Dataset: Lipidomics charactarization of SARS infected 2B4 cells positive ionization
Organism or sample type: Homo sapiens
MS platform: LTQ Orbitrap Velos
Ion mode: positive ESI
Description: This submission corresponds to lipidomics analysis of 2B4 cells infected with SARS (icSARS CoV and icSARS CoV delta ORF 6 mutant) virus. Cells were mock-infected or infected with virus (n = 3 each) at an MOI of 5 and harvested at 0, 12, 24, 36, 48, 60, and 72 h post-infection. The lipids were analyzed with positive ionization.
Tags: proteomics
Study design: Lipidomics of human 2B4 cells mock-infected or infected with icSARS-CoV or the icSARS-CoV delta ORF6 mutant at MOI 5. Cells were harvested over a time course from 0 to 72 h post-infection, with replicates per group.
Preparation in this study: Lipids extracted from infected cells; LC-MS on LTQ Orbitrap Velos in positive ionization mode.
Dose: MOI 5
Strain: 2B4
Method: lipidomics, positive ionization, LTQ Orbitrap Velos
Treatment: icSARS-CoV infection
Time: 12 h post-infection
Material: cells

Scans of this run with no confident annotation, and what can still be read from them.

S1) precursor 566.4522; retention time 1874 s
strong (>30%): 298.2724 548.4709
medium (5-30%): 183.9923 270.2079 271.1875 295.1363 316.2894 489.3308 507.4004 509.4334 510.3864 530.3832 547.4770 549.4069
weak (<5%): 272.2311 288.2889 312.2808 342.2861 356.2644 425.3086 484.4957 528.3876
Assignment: Probably LPC O-22:0, C30H64NO6P, as [M+H]+. This scan alone may not settle the call.
Peaks: m/z 509.4334 C28H62O5P+ loss of C2H3NO; m/z 298.2724 C18H36NO2+; m/z 270.2079 C15H28NO3+

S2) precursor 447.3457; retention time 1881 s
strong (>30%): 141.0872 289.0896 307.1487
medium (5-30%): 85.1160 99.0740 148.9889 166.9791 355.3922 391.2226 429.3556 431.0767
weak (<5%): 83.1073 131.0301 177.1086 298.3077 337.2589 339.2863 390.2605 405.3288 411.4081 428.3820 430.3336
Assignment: Tentative composition C28H47O4+. This scan alone may not settle the call. Some main peaks are unassigned, so the spectrum may be mixed.

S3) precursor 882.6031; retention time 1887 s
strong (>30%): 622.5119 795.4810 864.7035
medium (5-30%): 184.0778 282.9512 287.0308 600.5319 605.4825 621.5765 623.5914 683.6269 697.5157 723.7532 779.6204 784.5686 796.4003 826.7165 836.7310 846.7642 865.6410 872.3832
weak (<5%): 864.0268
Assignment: Tentative composition C45H89NO13P+. Another ion of the same compound would help confirm this.

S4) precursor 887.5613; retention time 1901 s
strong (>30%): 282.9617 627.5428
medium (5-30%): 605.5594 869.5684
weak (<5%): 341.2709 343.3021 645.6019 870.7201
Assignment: A weak lead: PI 38:4, C47H83O13P, [M+H]+. This scan alone may not settle the call.
Peaks: m/z 627.5428 C38H76O4P+; m/z 605.5594 C36H78O4P+

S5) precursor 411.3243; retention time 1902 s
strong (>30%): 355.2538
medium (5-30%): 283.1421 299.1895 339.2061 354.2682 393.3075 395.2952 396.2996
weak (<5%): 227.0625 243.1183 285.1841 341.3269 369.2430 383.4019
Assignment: Tentative composition C28H43O2+. This scan alone may not settle the call. Some main peaks are unassigned, so the spectrum may be mixed.

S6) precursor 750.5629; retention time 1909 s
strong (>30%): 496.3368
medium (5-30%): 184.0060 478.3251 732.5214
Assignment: A weak lead: PC 32:0;O, C40H80NO9P, [M+H]+. This scan alone may not settle the call.
Peaks: m/z 496.3368 C24H51NO7P+; m/z 478.3251 C24H49NO6P+

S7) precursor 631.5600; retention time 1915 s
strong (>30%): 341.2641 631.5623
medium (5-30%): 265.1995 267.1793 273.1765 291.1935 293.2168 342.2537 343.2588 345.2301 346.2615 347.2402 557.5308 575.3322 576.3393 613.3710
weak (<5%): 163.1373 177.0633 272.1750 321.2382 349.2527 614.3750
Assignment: Tentative composition C41H75O4+. This scan alone may not settle the call. Some main peaks are unassigned, so the spectrum may be mixed.

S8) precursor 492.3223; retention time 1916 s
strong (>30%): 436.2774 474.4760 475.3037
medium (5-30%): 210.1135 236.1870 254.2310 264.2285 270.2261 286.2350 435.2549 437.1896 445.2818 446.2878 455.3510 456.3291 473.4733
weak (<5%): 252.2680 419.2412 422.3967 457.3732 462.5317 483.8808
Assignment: Ion formula C28H47NO4P+; adduct and structure open. Another ion of the same compound would help confirm this. Some main peaks are unassigned, so the spectrum may be mixed.

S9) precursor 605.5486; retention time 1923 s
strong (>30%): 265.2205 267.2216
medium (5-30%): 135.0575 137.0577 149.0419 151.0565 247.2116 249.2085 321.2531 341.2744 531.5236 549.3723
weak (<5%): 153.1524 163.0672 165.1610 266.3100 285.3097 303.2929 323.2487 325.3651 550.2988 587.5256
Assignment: Ion formula C39H73O4+; adduct and structure open. This scan alone may not settle the call.

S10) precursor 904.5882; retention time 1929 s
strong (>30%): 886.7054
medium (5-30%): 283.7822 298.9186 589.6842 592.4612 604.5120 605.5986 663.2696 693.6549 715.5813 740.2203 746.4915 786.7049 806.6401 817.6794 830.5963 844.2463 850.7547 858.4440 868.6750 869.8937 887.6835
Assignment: Tentative composition C47H87NO13P+. Some main peaks are unassigned, so the spectrum may be mixed.

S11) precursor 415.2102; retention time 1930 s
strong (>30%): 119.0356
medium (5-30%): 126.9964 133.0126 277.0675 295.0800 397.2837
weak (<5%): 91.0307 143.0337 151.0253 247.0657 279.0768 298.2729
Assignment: Tentative composition C24H31O6+. This scan alone may not settle the call. Some main peaks are unassigned, so the spectrum may be mixed.

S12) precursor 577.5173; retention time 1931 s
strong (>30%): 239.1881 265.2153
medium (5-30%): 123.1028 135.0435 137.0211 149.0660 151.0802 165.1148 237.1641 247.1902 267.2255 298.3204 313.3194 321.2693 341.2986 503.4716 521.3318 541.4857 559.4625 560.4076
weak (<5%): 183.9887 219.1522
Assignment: Tentative composition C37H69O4+. This scan alone may not settle the call.
Peaks: m/z 265.2153 C17H29O2+; m/z 247.1902 C13H27O4+; m/z 237.1641 C18H21+; m/z 135.0435 C8H7O2+

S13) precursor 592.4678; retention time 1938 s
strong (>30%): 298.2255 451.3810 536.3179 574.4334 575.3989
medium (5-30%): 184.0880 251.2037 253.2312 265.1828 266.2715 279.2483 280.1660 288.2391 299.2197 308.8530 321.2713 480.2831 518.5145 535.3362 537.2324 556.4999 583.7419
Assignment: Ion formula C32H67NO6P+; adduct and structure open. This scan alone may not settle the call.

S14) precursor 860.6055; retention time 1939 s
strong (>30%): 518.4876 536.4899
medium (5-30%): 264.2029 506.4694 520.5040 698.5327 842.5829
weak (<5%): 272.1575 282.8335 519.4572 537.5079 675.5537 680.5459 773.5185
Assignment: Ion formula C46H86NO13+; adduct and structure open. This scan alone may not settle the call.

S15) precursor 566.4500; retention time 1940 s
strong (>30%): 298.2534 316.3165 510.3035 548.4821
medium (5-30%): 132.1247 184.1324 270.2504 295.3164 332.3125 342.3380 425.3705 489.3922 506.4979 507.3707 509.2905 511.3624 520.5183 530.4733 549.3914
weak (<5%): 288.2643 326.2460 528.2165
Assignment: Tentative composition C30H65NO6P+. This scan alone may not settle the call.

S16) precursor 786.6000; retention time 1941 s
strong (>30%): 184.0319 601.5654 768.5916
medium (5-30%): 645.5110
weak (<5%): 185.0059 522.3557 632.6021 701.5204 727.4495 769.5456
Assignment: Ion formula C44H85NO8P+; adduct and structure open. This scan alone may not settle the call.
Peaks: m/z 768.5916 C44H83NO7P+ loss of H2O; m/z 601.5654 C37H78O3P+ loss of C7H7NO5; m/z 522.3557 C26H53NO7P+

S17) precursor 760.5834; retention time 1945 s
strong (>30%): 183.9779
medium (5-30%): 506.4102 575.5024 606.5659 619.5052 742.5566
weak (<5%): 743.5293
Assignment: Probably PC 34:1, C42H83NO8P, as [M]+.
Peaks: m/z 619.5052 C35H72O6P+ loss of C7H11NO2; m/z 575.5024 C37H67O4+ loss of C5H16NO4P

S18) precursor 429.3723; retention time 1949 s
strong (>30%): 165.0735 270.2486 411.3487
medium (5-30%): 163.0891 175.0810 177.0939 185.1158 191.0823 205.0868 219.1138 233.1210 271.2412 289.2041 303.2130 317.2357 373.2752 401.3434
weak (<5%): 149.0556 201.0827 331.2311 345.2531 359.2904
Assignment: Tentative composition C29H49O2+. This scan alone may not settle the call. Some main peaks are unassigned, so the spectrum may be mixed.

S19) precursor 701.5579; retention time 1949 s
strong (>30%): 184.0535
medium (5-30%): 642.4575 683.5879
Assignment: Tentative composition C39H78N2O6P+. This scan alone may not settle the call.

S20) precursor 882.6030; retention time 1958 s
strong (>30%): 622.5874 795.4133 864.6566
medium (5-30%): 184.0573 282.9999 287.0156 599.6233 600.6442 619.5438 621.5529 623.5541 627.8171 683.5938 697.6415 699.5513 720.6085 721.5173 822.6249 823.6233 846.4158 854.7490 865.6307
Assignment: Probably PI 36:1, C45H85O13P, as [M+NH4]+. Another ion of the same compound would help confirm this.
Peaks: m/z 721.5173 C42H74O7P+ loss of C3H15NO6; m/z 623.5541 C39H76O3P+; m/z 600.6442 C42H82N+; m/z 287.0156 C7H12O10P+; m/z 282.9999 C11H8O7P+

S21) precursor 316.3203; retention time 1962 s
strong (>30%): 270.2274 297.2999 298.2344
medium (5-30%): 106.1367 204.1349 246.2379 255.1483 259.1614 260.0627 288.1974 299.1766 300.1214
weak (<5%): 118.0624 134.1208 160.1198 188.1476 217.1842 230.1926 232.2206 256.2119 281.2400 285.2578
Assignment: Tentative composition C19H42NO2+.

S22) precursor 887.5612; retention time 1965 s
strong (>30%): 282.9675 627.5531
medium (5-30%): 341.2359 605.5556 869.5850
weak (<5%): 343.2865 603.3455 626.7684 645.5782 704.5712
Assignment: Likely formula C47H83O13P ([M+H]+, ion C47H84O13P+). This scan alone may not settle the call.
Peaks: m/z 282.9675 C3H8O13P+
